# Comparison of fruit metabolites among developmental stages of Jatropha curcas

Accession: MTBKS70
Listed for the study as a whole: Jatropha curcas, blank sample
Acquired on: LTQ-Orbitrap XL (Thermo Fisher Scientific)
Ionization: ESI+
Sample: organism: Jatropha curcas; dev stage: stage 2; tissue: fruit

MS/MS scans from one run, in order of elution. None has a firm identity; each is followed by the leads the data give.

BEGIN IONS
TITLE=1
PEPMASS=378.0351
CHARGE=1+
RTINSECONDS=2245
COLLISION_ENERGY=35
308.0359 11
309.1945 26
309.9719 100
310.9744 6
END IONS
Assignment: Likely inorganic or metal-containing ion. A better scan would help confirm this.

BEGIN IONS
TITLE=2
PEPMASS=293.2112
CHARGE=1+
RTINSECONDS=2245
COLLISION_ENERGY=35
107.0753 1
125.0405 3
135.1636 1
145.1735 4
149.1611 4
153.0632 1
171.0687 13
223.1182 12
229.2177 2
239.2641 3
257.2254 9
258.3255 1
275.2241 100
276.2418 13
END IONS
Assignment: The ion is C18H29O3+. This ion alone may not settle the call. Much of the strong signal is not assigned to this ion.

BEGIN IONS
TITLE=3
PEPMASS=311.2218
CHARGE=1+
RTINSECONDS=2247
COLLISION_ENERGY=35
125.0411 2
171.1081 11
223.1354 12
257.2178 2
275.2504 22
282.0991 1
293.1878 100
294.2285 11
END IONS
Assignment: The ion is C18H31O4+. A better scan would help confirm this. Much of the strong signal is not assigned to this ion.

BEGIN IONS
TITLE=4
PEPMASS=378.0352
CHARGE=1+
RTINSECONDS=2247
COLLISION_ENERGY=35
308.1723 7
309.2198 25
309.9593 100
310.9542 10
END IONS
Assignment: Likely inorganic or metal-containing ion.

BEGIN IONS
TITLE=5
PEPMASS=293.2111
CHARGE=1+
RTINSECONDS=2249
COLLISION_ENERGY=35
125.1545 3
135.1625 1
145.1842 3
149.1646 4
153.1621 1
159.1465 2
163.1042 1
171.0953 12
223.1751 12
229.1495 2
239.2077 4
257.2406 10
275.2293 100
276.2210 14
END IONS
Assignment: The ion is C18H29O3+. This ion alone may not settle the call. Much of the strong signal is not assigned to this ion.

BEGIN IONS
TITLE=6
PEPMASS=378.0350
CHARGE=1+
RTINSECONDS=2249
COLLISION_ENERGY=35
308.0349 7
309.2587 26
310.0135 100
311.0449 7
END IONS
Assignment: Likely inorganic or metal-containing ion. A better scan would help confirm this.

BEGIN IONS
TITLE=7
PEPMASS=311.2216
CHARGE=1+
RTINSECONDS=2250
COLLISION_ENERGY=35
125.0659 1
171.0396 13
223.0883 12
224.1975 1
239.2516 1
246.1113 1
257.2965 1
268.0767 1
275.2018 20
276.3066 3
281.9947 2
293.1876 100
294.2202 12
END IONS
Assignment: The ion is C18H31O4+. A better scan would help confirm this. Much of the strong signal is not assigned to this ion.

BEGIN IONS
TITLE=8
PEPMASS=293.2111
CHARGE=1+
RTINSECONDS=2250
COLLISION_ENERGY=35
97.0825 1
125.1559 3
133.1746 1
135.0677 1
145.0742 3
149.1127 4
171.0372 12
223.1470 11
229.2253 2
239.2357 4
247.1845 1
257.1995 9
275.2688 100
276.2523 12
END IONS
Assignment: The ion is C18H29O3+. This ion alone may not settle the call. Much of the strong signal is not assigned to this ion.
